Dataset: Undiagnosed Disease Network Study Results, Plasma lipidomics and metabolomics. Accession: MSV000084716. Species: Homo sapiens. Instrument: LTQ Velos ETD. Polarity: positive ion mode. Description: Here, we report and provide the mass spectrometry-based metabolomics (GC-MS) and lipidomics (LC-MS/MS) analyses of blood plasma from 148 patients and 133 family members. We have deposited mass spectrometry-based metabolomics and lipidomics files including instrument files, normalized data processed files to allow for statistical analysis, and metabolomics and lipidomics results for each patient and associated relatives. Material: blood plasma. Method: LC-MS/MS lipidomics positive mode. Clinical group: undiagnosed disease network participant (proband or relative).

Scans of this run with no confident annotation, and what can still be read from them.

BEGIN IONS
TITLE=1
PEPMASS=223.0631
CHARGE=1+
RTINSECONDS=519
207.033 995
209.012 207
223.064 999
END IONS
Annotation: Reads as siloxane background ion.

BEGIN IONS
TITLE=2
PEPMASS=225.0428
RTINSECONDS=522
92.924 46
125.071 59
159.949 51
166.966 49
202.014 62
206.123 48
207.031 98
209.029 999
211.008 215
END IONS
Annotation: Reads as inorganic or metal-containing ion. A better scan would help confirm this.

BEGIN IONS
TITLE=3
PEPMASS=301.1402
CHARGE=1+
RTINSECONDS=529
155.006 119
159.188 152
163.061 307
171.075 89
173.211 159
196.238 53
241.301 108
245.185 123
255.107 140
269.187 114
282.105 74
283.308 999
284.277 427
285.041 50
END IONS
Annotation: Best ion formula, uncertain: C16H22NaO4+. A better scan would help confirm this.

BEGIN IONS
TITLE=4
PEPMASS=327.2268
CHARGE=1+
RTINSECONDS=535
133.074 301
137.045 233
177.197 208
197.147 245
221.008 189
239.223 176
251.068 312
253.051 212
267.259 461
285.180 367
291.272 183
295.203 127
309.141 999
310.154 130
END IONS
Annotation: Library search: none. Formula: undetermined. Neutral losses: C3H6 to 285.180.

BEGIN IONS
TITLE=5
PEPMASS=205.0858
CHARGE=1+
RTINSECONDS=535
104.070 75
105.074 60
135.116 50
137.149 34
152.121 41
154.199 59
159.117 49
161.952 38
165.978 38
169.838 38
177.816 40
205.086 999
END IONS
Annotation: Best ion formula, uncertain: C12H13O3+. A better scan would help confirm this.

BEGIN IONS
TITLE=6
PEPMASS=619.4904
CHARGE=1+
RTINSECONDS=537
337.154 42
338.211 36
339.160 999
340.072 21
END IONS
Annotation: Best ion formula, uncertain: C36H68NaO6+. A better scan would help confirm this.

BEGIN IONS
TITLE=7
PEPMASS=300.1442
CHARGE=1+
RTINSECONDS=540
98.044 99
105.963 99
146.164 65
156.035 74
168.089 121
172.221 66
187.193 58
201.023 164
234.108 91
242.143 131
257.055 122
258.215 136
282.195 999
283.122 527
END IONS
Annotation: Best ion formula, uncertain: C15H18N5O2+. A better scan would help confirm this. Much of the strong signal is not assigned to this ion.

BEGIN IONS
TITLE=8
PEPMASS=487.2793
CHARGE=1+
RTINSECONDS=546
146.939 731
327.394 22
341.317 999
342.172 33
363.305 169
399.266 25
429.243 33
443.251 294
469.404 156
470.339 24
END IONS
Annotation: Best ion formula, uncertain: C23H45NaO7P+. A better scan would help confirm this. Much of the strong signal is not assigned to this ion.

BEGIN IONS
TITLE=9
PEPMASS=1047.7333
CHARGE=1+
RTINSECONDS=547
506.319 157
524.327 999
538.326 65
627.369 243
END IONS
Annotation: Best ion formula, uncertain: C52H109N2O14P2+. A better scan would help confirm this. Much of the strong signal is not assigned to this ion.

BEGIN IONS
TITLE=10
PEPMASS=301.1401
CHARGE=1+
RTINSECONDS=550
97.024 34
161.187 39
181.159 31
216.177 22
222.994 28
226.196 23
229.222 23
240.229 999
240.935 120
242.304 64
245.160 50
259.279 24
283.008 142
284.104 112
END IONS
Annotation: Composition C16H22NaO4+; not identified further. Another ion of the same compound would help confirm this. Much of the strong signal is not assigned to this ion.

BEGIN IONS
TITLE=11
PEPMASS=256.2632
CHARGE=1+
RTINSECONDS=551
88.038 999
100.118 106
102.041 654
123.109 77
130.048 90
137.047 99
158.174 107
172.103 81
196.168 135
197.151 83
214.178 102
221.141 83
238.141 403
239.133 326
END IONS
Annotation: Best ion formula, uncertain: C16H34NO+. Much of the strong signal is not assigned to this ion.

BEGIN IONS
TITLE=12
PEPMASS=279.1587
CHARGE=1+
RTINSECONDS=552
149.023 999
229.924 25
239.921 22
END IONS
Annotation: Ion C16H23O4+, likely [M+H]+ of C16H22O4; structure open.
Possible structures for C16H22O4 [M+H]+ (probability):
  Dibutyl phthalate, CCCCOC(=O)c1ccccc1C(=O)OCCCC (30%)
  Diisobutyl phthalate, CC(C)COC(=O)c1ccccc1C(=O)OCC(C)C (8%)
  MEHP, CCCCC(CC)COC(=O)c1ccccc1C(=O)O (5%)
  Octyl hydrogen phthalate, CCCCCCCCOC(=O)c1ccccc1C(=O)O (5%)
  other (52%)
Fragment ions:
  149.023 C8H5O3+ (loss of C8H18O)

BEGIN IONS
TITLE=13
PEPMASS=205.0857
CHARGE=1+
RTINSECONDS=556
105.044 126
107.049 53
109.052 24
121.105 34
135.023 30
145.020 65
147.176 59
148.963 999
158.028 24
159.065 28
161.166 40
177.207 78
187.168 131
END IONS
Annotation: Best ion formula, uncertain: C12H13O3+. A better scan would help confirm this. Much of the strong signal is not assigned to this ion.

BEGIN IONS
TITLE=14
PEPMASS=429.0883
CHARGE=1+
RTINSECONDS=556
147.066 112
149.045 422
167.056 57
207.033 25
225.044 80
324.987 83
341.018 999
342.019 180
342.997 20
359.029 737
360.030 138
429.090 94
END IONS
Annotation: Reads as siloxane background ion.

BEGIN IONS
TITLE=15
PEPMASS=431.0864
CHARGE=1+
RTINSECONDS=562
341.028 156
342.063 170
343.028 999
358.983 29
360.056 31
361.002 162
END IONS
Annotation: Reads as inorganic or metal-containing ion. A better scan would help confirm this.
